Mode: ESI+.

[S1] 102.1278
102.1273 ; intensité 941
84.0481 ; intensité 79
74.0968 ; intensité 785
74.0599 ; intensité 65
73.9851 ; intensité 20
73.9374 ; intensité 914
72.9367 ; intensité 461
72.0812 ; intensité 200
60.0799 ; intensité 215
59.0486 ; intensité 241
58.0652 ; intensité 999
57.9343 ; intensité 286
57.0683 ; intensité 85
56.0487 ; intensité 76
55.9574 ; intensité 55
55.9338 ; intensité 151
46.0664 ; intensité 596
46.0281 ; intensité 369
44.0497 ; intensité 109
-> Best ion formula, uncertain: C6H16N+. The call may need more than this one scan.

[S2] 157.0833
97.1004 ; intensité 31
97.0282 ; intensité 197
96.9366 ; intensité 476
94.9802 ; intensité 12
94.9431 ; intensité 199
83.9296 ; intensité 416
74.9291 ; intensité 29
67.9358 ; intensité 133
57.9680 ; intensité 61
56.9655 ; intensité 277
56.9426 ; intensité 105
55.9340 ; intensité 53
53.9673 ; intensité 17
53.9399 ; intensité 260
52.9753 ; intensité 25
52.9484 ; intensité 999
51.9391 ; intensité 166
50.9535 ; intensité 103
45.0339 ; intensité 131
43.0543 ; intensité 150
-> Reads as inorganic or metal-containing ion.

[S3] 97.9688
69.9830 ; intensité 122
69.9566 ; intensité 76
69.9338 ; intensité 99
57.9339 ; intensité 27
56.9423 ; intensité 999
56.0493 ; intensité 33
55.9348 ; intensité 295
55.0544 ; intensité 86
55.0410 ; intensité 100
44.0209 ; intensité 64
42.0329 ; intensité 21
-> Reads as inorganic or metal-containing ion.

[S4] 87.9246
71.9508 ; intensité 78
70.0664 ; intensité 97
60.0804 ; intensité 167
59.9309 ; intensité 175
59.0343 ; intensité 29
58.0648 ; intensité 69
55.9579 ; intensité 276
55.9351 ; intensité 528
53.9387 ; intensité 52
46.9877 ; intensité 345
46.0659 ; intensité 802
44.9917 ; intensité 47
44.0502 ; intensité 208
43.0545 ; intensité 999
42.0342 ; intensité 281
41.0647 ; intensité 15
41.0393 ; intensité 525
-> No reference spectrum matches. Formula: undetermined.

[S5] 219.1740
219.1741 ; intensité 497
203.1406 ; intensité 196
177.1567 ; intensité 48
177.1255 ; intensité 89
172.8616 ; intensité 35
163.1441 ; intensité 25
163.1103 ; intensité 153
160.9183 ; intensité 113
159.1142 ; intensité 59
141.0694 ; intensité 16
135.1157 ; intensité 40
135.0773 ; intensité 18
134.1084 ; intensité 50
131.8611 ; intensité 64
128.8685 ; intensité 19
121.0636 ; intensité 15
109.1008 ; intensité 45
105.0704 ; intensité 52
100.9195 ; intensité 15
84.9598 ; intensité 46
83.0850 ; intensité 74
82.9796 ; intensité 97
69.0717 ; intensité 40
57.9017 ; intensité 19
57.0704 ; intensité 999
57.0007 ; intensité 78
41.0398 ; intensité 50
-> Best ion formula, uncertain: C15H23O+. The call may need more than this one scan.
Peak formulas, by exact mass: 57.0704: C4H9+; 83.0850: C6H11+; 105.0704: C8H9+; 109.1008: C8H13+; 219.1741: C15H23O+ (precursor)

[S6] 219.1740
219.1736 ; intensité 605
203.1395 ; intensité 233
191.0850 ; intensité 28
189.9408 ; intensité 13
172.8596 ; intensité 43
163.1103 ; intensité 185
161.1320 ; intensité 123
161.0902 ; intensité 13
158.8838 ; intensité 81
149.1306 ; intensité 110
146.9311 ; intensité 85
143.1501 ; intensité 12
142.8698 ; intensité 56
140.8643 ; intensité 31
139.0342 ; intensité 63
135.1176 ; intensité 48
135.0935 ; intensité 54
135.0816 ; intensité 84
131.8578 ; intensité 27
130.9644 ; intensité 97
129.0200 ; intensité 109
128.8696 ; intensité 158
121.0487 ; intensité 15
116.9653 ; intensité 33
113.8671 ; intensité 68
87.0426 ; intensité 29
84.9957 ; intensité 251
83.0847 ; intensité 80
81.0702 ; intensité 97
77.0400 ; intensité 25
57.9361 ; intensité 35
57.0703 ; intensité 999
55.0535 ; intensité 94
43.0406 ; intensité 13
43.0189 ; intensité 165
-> C15H23O+; most likely C15H22O as [M+H]+. No structure assigned.

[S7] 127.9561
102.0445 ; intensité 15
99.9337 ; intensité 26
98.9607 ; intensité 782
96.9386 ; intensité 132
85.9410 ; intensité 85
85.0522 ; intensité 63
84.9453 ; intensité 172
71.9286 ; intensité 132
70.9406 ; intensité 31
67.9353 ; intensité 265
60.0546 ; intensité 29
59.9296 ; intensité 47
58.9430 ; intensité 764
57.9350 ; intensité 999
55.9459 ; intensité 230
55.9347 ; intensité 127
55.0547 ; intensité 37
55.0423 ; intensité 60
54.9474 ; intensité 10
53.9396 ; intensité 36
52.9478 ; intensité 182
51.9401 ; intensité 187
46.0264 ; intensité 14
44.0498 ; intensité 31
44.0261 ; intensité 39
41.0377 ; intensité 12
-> Reads as inorganic or metal-containing ion.

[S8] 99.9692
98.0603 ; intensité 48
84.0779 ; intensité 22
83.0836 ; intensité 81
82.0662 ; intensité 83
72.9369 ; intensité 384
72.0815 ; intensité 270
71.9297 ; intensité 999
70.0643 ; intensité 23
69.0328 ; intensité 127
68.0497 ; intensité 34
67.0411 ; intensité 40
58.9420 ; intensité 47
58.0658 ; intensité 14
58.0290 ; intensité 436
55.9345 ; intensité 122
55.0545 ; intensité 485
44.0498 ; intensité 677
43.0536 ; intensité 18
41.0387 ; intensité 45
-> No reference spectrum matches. Formula: undetermined.

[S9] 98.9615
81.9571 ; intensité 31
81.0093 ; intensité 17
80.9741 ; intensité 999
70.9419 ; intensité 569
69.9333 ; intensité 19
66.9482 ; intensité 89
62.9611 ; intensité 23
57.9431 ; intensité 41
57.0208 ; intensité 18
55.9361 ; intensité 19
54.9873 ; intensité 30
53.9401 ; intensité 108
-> Reads as inorganic or metal-containing ion.

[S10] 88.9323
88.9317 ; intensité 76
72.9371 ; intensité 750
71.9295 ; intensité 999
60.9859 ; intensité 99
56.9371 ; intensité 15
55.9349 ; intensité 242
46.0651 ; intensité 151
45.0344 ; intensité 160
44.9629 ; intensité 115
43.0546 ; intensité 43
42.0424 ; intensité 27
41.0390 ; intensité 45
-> Reads as inorganic or metal-containing ion.

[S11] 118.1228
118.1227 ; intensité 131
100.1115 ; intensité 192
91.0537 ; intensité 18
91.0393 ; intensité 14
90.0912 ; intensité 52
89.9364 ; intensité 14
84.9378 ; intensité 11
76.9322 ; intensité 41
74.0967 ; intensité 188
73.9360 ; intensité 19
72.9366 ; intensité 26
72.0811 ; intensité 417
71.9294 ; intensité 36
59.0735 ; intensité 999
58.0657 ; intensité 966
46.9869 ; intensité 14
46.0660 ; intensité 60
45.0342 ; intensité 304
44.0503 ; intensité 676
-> Likely N,N-Diethylethanolamine, CCN(CC)CCO (C6H15NO, [M+H]+).
Peak formulas, by exact mass: 44.0503: C2H6N+ loss of C4H10O; 45.0342: C2H5O+ loss of C4H11N; 46.0660: C2H8N+ loss of C4H8O; 58.0657: C3H8N+ loss of C3H8O; 72.0811: C4H10N+ loss of C2H6O; 74.0967: C4H12N+ loss of C2H4O; 90.0912: C4H12NO+ loss of C2H4; 100.1115: C6H14N+ loss of H2O; 118.1227: C6H16NO+ (precursor)
Chance of each structure for C6H15NO [M+H]+: N,N-Diethylethanolamine, CCN(CC)CCO: 0.80; none of these: 0.20

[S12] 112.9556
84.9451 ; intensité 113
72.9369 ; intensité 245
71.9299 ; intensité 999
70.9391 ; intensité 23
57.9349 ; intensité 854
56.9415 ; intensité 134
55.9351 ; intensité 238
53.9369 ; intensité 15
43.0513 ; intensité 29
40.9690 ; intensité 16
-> Reads as inorganic or metal-containing ion.

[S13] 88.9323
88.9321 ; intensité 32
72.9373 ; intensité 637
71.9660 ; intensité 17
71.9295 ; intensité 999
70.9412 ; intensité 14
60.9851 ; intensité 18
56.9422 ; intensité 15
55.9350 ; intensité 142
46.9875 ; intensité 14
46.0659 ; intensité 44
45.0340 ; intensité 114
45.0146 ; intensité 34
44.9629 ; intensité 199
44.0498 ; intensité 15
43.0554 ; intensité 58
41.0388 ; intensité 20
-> Reads as inorganic or metal-containing ion.

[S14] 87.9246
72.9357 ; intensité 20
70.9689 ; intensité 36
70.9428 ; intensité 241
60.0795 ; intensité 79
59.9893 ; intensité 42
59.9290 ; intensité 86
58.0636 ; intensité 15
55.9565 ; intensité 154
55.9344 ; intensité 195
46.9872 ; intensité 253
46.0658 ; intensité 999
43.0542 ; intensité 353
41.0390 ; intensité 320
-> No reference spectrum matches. Formula: undetermined.

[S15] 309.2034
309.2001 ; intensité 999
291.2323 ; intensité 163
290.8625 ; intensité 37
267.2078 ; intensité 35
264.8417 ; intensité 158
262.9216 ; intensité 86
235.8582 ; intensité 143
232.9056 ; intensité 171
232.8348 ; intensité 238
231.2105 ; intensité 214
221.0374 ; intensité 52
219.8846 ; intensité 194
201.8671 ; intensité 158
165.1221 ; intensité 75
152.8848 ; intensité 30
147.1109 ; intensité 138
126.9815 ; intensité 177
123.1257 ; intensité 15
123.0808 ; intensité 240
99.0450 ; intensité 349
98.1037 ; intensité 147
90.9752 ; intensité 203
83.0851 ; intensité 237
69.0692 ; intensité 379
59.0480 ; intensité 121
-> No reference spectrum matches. Formula: undetermined. By mass alone: 83.0851 C6H11+, 69.0692 C5H9+, 59.0480 C3H7O+.

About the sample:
Species: Homo sapiens
MS platform: 6545 Q-TOF LC/MS
Title: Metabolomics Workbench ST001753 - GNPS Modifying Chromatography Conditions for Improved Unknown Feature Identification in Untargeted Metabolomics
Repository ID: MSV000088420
